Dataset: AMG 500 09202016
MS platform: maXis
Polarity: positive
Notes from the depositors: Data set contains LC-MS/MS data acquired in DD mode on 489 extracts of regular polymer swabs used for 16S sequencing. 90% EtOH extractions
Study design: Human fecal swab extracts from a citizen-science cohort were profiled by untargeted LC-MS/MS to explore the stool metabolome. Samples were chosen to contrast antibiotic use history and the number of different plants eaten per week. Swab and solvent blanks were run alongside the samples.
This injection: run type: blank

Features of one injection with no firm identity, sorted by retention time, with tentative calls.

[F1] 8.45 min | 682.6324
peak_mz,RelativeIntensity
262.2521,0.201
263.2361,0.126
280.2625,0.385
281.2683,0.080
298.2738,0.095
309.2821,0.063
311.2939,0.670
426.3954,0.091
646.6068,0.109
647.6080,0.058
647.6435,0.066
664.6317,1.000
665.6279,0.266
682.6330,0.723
Ion formula probably C42H84NO5+.
Assigned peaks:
- 262.2521 C18H32N+
- 263.2361 C18H31O+
- 280.2625 C18H34NO+
- 298.2738 C18H36NO2+
- 311.2939 C20H39O2+
- 426.3954 C26H52NO3+
- 682.6330 C42H84NO5+ (precursor)

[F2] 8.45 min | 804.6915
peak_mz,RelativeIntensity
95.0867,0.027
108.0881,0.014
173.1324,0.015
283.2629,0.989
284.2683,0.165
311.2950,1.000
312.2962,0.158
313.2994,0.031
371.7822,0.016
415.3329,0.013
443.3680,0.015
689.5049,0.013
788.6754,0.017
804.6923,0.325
[M+NH4]+ of C46H90O9; probably CCCCCCCCCCCCCCCCCC(=O)OCCOCCOCCOCCOCCOCCOC(=O)CCCCCCCCCCCCCCC or a near isomer.
Chance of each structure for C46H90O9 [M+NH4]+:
- CCCCCCCCCCCCCCCCCC(=O)OCCOCCOCCOCCOCCOCCOC(=O)CCCCCCCCCCCCCCC 73%
- something else 27%
Assigned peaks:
- 283.2629 C18H35O2+
- 311.2950 C20H39O2+
- 804.6923 C46H94NO9+ (precursor)

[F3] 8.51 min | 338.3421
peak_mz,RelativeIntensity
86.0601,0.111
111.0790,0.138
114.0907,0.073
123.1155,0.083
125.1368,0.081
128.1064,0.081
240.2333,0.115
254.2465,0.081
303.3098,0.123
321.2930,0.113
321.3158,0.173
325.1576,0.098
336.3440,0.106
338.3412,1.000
Ion formula probably C22H44NO+.

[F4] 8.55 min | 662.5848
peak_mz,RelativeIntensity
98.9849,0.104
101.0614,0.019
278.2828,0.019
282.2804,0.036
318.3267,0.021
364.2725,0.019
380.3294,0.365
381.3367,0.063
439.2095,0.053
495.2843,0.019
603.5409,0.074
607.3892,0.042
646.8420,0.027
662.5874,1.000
Ion formula probably C45H76NO2+. A better scan would help confirm this.
Assigned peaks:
- 278.2828 C19H36N+
- 282.2804 C18H36NO+
- 380.3294 C27H42N+
- 381.3367 C27H43N+•
- 662.5874 C45H76NO2+ (precursor)

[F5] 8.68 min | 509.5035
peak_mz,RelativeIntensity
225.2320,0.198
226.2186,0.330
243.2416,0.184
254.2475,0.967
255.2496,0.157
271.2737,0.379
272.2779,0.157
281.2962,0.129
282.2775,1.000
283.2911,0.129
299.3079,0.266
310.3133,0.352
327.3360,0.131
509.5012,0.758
Likely formula C32H64N2O2 ([M+H]+, ion C32H65N2O2+).
Chance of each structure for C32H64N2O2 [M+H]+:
- N-[2-(tetradecanoylamino)ethyl]hexadecanamide, CCCCCCCCCCCCCCCC(=O)NCCNC(=O)CCCCCCCCCCCCC 50%
- something else 50%
Assigned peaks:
- 225.2320 C14H29N2+
- 243.2416 C14H31N2O+
- 254.2475 C16H32NO+
- 271.2737 C16H35N2O+
- 281.2962 C18H37N2+
- 282.2775 C18H36NO+
- 327.3360 C20H43N2O+
- 509.5012 C32H65N2O2+ (precursor)

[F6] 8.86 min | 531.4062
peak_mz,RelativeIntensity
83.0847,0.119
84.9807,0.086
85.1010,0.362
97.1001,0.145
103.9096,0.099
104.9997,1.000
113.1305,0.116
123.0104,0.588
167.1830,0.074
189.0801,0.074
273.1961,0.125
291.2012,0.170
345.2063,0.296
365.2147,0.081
[M+H]+ of C30H58O5S; probably CCCCCCCCCCCCOC(=O)CCSCCC(=O)OCCCCCCC(O)CCCCC or a near isomer. Likely class: Carboxylic acids and derivatives.
Chance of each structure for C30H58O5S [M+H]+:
- CCCCCCCCCCCCOC(=O)CCSCCC(=O)OCCCCCCC(O)CCCCC 21%
- Didodecyl 3,3'-sulphinylbispropionate, CCCCCCCCCCCCOC(=O)CC[S+]([O-])CCC(=O)OCCCCCCCCCCCC 16%
- CCCCCCCCCCCCOC(=O)CCSCC(O)C(=O)OCCCCCCCCCCCC 5%
- something else 58%
Assigned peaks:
- 83.0847 C6H11+
- 85.1010 C6H13+
- 97.1001 C7H13+
- 104.9997 C3H5O2S+
- 123.0104 C3H7O3S+

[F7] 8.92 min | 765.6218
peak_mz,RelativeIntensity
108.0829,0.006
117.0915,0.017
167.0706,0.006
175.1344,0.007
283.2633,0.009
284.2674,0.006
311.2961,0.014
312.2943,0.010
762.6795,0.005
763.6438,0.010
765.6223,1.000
[M+Na]+ of C44H86O8; probably CCCCCCCCCCCCCCCCCC(=O)OCCOCCOCCOCCOCCOC(=O)CCCCCCCCCCCCCCC or a near isomer. Another ion of the same compound would help confirm this.
Assigned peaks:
- 117.0915 C6H13O2+
- 167.0706 C9H11O3+
- 283.2633 C18H35O2+
- 311.2961 C20H39O2+
- 765.6223 C44H86NaO8+ (precursor)

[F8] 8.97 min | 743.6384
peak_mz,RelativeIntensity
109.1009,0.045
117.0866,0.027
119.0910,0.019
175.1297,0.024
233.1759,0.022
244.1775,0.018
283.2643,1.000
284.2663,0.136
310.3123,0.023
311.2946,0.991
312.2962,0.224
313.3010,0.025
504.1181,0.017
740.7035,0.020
Ion formula probably C44H87O8+.
Chance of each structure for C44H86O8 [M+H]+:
- CCCCCCCCCCCCCCCCCC(=O)OCCOCCOCCOCCOCCOC(=O)CCCCCCCCCCCCCCC 45%
- something else 55%
Assigned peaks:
- 109.1009 C8H13+
- 283.2643 C18H35O2+
- 311.2946 C20H39O2+

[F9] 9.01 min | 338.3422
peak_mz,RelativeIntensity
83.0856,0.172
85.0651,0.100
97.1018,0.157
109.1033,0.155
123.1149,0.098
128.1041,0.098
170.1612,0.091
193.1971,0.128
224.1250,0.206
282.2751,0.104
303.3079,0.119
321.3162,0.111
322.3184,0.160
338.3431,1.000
Ion formula probably C22H44NO+.

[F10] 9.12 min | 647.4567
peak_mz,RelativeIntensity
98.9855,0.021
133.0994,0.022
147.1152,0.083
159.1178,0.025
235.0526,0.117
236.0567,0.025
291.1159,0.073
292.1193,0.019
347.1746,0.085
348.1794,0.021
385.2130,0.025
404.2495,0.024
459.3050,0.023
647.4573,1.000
The ion is C42H64O3P+. A better scan would help confirm this.

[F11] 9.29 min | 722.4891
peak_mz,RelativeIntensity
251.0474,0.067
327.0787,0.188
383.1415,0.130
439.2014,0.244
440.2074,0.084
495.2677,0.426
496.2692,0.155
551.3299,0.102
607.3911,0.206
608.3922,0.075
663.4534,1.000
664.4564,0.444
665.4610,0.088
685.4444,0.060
Ion formula probably C44H69NO5P+.
Assigned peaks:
- 439.2014 C26H32O4P+
- 495.2677 C30H40O4P+
- 551.3299 C34H48O4P+
- 607.3911 C38H56O4P+
- 663.4534 C42H64O4P+ (loss of C2H5NO)

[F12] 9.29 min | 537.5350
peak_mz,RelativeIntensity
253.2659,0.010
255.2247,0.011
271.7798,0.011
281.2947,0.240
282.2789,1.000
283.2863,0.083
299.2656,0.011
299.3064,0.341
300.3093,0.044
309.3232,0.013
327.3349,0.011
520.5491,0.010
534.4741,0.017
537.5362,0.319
[M+H]+ of C34H68N2O2; a weak lead is N-[2-(hexadecanoylamino)ethyl]hexadecanamide, CCCCCCCCCCCCCCCC(=O)NCCNC(=O)CCCCCCCCCCCCCCC or something close to it.
Chance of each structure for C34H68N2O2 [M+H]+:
- N-[2-(hexadecanoylamino)ethyl]hexadecanamide, CCCCCCCCCCCCCCCC(=O)NCCNC(=O)CCCCCCCCCCCCCCC 68%
- something else 32%
Assigned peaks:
- 281.2947 C18H37N2+
- 282.2789 C18H36NO+
- 299.3064 C18H39N2O+
- 537.5362 C34H69N2O2+ (precursor)

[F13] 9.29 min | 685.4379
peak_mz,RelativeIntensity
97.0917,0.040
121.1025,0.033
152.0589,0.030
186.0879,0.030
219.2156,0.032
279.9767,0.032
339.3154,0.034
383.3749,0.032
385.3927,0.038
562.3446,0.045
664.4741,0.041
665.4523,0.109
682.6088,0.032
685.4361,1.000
Ion formula probably C42H63NaO4P+. Another ion of the same compound would help confirm this.

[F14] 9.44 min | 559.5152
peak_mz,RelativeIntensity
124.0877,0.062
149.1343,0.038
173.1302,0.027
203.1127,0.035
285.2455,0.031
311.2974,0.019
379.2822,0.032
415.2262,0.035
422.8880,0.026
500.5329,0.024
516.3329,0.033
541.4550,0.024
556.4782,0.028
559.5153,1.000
The ion is C34H68N2NaO2+. Another ion of the same compound would help confirm this.

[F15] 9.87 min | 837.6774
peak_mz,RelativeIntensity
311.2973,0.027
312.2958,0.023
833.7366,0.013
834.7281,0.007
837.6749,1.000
Ion formula probably C48H94NaO9+. Another ion of the same compound would help confirm this.

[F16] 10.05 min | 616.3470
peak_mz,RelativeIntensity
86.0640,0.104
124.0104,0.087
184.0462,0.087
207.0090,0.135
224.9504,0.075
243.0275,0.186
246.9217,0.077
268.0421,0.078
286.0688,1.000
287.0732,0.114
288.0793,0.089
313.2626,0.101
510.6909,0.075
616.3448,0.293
Likely formula C27H54NO12P ([M+H]+, ion C27H55NO12P+). A better scan would help confirm this.
Assigned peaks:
- 207.0090 C9H6NO3P+•
- 268.0421 C4H15NO10P+
- 616.3448 C27H55NO12P+ (precursor)

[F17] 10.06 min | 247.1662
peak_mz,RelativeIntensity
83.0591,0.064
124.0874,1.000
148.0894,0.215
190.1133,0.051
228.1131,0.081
The ion is C12H19N6+. A better scan would help confirm this.
Assigned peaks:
- 124.0874 C6H10N3+

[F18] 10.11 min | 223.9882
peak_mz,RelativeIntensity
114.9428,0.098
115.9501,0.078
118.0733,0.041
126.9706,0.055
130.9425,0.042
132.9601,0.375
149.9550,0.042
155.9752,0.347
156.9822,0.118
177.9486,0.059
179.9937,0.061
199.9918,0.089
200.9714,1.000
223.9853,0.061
Reads as inorganic or metal-containing ion.

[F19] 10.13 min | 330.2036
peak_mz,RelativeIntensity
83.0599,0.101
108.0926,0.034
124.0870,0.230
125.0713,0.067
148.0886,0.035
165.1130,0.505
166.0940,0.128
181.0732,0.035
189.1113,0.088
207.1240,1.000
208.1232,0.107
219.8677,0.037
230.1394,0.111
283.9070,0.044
No confident match or formula.

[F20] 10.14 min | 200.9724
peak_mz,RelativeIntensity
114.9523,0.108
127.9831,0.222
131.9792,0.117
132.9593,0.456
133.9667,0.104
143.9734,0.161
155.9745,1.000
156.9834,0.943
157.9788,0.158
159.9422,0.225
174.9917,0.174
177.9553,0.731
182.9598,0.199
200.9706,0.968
Reads as inorganic or metal-containing ion.

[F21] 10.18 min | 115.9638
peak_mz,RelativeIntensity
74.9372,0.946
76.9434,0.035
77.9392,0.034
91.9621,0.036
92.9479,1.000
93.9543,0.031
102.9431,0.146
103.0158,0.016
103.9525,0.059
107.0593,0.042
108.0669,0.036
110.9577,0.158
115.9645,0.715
Reads as inorganic or metal-containing ion.

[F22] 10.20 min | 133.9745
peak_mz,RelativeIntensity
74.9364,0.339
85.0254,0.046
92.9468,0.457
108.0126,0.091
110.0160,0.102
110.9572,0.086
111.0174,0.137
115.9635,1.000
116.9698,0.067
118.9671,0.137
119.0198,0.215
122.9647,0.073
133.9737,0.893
Reads as inorganic or metal-containing ion.

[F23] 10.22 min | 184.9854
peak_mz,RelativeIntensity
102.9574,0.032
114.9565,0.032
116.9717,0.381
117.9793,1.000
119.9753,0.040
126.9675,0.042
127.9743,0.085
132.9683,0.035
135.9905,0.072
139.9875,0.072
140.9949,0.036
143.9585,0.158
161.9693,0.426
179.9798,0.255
Reads as inorganic or metal-containing ion.

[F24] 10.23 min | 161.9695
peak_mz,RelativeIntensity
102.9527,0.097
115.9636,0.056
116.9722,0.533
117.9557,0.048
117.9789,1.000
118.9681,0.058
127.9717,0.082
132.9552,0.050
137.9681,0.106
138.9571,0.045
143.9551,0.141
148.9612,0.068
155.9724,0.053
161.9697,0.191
Reads as inorganic or metal-containing ion.

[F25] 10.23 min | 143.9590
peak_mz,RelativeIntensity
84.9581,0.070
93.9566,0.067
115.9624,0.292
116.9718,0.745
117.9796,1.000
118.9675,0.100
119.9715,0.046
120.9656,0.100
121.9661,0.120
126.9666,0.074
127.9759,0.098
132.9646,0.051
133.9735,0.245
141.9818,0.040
Reads as inorganic or metal-containing ion.

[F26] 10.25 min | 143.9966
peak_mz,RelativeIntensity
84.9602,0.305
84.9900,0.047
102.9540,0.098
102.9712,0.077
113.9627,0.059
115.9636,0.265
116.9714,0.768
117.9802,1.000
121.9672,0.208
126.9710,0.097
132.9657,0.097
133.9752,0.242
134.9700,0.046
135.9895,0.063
Reads as inorganic or metal-containing ion.

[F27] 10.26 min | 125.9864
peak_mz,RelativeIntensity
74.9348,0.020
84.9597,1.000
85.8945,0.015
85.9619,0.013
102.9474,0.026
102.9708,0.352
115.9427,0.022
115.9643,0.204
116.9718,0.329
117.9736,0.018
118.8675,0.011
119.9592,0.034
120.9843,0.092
Reads as inorganic or metal-containing ion.

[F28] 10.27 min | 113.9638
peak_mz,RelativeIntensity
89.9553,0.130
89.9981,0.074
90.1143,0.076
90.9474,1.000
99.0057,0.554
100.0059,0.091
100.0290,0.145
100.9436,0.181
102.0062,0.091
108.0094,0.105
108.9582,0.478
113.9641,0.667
Reads as inorganic or metal-containing ion.

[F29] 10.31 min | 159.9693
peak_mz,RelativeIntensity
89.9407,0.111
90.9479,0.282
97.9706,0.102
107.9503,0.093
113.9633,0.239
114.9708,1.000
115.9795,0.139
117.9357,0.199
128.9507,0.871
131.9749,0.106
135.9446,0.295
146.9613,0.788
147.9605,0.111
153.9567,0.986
Reads as inorganic or metal-containing ion.
